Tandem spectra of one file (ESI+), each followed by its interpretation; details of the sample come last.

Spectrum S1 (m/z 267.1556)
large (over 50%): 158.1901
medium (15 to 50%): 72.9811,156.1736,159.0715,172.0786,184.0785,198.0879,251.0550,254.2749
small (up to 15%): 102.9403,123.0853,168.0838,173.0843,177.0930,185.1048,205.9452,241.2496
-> No annotation. Observed at 392 s.

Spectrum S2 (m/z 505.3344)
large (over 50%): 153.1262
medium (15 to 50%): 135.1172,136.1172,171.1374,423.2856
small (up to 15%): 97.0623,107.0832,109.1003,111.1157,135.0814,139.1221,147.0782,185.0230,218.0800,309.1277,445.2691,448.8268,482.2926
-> [M+H]+ of C26H48O9; a weak lead is Rha-C10-C10, CCCCCCCC(CC(=O)O)OC(=O)CC(CCCCCCC)OC1OC(C)C(O)C(O)C1O or something close to it. Observed at 417 s.
Chance of each structure for C26H48O9 [M+H]+: Rha-C10-C10, CCCCCCCC(CC(=O)O)OC(=O)CC(CCCCCCC)OC1OC(C)C(O)C(O)C1O: 0.32; CCCCCCCCCCCC(CC(=O)OC(CCC)CC(=O)O)OC1OC(C)C(O)C(O)C1O: 0.04; something else: 0.64
Peak formulas, by exact mass: m/z 109.1003 C8H13+; m/z 111.1157 C8H15+; m/z 135.1172 C10H15+; m/z 153.1262 C10H17O+; m/z 171.1374 C10H19O2+

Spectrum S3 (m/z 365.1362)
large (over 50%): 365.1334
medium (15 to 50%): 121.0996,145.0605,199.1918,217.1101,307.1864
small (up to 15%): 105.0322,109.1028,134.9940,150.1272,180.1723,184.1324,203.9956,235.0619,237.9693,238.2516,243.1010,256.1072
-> By mass alone: 150.1272 C10H16N+. Observed at 429 s.

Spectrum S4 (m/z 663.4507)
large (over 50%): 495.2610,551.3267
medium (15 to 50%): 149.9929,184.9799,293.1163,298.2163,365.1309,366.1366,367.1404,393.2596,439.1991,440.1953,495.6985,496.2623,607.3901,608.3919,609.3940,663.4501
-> [M+H]+ of C42H63O4P; a weak lead is Tris(2,4-di-tert-butylphenyl)phosphate, CC(C)(C)c1ccc(OP(=O)(Oc2ccc(C(C)(C)C)cc2C(C)(C)C)Oc2ccc(C(C)(C)C)cc2C(C)(C)C)c(C(C)(C)C)c1 or something close to it. Observed at 436 s.

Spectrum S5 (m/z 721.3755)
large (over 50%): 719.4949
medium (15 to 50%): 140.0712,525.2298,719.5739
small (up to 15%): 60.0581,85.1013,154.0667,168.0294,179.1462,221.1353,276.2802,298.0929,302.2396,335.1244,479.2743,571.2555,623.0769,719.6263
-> By mass alone: 140.0712 C7H10NO2+, 85.1013 C6H13+. Observed at 440 s.

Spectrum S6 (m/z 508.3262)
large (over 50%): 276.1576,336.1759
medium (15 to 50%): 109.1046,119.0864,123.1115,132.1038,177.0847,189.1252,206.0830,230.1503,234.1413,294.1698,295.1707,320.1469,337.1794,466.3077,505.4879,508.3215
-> No confident match or formula. Observed at 480 s.

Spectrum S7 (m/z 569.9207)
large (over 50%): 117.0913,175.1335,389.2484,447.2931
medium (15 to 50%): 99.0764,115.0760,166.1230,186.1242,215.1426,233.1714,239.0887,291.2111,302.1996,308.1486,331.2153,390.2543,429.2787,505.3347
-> By mass alone: 166.1230 C10H16NO+, 115.0760 C6H11O2+. Observed at 493 s.

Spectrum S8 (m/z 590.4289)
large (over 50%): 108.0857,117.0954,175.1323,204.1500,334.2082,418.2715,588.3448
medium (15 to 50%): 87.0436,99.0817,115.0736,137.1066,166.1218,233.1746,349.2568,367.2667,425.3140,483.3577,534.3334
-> By mass alone: 137.1066 C8H13N2+, 87.0436 C4H7O2+. Observed at 506 s.

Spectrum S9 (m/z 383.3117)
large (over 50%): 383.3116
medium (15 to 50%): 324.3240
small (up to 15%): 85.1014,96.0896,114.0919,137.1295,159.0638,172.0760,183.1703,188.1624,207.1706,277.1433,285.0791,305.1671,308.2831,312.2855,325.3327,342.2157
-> By mass alone: 114.0919 C6H12NO+, 85.1014 C6H13+. Observed at 542 s.

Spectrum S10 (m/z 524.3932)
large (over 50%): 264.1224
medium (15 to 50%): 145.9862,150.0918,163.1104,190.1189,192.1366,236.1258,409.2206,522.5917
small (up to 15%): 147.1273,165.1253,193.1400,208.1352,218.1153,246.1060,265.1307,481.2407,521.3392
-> By mass alone: 150.0918 C9H12NO+. Observed at 549 s.

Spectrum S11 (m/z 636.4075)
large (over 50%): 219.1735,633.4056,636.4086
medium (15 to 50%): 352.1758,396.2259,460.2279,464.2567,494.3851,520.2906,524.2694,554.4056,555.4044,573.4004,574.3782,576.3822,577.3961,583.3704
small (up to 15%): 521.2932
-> Precursor loses C2H4O2 to 576.3822. Observed at 553 s.

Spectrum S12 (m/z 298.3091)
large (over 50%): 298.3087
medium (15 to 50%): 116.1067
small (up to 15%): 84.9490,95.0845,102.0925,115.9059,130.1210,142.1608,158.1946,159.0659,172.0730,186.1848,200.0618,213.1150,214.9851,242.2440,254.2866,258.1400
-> Ion C19H40NO+, likely [M+H]+ of C19H39NO; structure open. Observed at 561 s.

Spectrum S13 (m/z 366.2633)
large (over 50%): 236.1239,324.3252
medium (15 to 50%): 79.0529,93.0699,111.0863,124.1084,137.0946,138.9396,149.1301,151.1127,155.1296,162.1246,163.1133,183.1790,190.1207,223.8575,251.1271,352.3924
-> Tentative composition C21H36NO4+. Much of the strong signal is not assigned to this ion. Observed at 585 s.

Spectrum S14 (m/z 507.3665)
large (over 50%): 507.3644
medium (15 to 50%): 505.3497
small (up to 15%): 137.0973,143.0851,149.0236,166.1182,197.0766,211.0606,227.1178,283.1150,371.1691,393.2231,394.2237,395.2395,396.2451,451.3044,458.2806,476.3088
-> Precursor loses C4H8 to 451.3044. By mass alone: 143.0851 C11H11+. Observed at 619 s.

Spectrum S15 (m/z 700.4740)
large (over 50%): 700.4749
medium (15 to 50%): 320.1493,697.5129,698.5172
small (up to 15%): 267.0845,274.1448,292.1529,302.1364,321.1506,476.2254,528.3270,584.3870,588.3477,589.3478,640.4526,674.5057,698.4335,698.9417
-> Precursor loses C2H4O2 to 640.4526. Observed at 627 s.

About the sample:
Source: Pseudomonas aeruginosa
Acquired on: maXis
Preparation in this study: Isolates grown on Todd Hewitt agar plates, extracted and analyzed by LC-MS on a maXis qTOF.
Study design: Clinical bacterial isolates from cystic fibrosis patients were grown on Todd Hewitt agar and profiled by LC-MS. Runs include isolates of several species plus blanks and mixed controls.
Medium: Todd Hewitt agar
Material: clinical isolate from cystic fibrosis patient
Data set: CF Strains Todd Hewitt Agar
Tags: Cystic fibrosis, bacterial isolates
MassIVE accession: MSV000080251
